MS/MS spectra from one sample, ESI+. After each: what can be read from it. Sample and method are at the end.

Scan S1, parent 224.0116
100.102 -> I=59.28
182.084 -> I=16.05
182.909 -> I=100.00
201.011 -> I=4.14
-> Likely inorganic or metal-containing ion. This scan alone may not settle the call. Estimated probability 0.78. Observed at 18.8 min.

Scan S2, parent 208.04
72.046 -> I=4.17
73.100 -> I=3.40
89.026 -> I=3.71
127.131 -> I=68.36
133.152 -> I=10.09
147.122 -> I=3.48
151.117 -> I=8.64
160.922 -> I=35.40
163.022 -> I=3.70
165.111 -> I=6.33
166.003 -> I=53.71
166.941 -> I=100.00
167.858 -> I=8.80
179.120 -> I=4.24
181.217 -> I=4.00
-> Likely inorganic or metal-containing ion. This scan alone may not settle the call. Estimated probability 0.75. Observed at 18.8 min.

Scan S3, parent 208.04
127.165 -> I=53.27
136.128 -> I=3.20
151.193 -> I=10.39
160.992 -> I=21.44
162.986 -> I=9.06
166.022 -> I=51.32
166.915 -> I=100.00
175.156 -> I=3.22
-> Likely inorganic or metal-containing ion. This scan alone may not settle the call. Estimated probability 0.72. Observed at 18.9 min.

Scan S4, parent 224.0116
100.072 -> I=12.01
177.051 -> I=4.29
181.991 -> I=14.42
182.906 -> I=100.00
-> Likely inorganic or metal-containing ion. This scan alone may not settle the call. Estimated probability 0.78. Observed at 18.8 min.

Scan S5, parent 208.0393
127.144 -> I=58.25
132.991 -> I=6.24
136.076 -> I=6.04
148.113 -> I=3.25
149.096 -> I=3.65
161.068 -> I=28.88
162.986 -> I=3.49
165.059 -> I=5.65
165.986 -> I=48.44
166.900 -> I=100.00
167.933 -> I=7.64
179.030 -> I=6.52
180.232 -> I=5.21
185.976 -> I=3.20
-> Likely inorganic or metal-containing ion. This scan alone may not settle the call. Estimated probability 0.78. Observed at 18.8 min.

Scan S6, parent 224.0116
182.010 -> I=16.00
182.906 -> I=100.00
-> Likely inorganic or metal-containing ion. This scan alone may not settle the call. Estimated probability 0.78. Observed at 18.8 min.

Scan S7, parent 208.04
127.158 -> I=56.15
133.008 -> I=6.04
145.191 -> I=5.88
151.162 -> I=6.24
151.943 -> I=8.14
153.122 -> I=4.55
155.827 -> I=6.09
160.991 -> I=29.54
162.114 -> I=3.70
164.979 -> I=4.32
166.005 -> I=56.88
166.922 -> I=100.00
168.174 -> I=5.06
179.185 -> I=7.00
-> Likely inorganic or metal-containing ion. This scan alone may not settle the call. Estimated probability 0.63. Observed at 18.7 min.

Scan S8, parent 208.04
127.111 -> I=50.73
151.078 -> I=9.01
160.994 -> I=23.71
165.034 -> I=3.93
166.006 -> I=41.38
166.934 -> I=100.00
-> Likely inorganic or metal-containing ion. This scan alone may not settle the call. Estimated probability 0.76. Observed at 18.9 min.

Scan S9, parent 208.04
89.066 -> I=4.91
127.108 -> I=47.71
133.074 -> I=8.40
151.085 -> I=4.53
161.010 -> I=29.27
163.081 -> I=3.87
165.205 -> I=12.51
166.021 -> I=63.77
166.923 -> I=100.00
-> Likely inorganic or metal-containing ion. This scan alone may not settle the call. Estimated probability 0.76. Observed at 18.9 min.

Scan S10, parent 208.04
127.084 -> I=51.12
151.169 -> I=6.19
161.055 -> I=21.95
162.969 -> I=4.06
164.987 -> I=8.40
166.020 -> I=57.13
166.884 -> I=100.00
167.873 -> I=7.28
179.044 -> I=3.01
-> Likely inorganic or metal-containing ion. This scan alone may not settle the call. Estimated probability 0.78. Observed at 18.9 min.

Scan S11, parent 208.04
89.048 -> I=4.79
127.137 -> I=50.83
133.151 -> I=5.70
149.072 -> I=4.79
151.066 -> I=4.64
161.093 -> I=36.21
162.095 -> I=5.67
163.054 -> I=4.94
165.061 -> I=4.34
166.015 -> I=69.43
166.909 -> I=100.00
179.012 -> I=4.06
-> Likely inorganic or metal-containing ion. This scan alone may not settle the call. Estimated probability 0.73. Observed at 19.0 min.

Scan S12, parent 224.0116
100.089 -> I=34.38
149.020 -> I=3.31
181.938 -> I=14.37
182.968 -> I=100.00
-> Likely inorganic or metal-containing ion. This scan alone may not settle the call. Estimated probability 0.78. Observed at 18.8 min.

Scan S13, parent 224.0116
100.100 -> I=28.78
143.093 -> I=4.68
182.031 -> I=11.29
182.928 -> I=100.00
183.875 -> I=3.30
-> Likely inorganic or metal-containing ion. This scan alone may not settle the call. Estimated probability 0.75. Observed at 18.8 min.

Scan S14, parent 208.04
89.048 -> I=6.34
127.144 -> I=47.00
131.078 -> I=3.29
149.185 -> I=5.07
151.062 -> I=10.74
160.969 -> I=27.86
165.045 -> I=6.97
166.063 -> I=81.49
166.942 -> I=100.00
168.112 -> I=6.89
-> Likely inorganic or metal-containing ion. This scan alone may not settle the call. Estimated probability 0.75. Observed at 19.0 min.

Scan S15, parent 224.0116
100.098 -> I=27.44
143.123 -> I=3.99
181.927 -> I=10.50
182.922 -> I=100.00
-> Likely inorganic or metal-containing ion. This scan alone may not settle the call. Estimated probability 0.78. Observed at 18.7 min.

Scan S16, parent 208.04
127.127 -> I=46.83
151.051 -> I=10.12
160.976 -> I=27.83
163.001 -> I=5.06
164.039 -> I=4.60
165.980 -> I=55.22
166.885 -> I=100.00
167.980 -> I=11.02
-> Likely inorganic or metal-containing ion. This scan alone may not settle the call. Estimated probability 0.78. Observed at 18.9 min.

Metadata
Organism or sample type: Thalassiosira pseudonana
MS platform: Thermo Scientific LTQ FT Ultra
This injection: method: reverse phase LC, LTQ FT Ultra, ESI positive; extract: 90:10 water:acetonitrile
Data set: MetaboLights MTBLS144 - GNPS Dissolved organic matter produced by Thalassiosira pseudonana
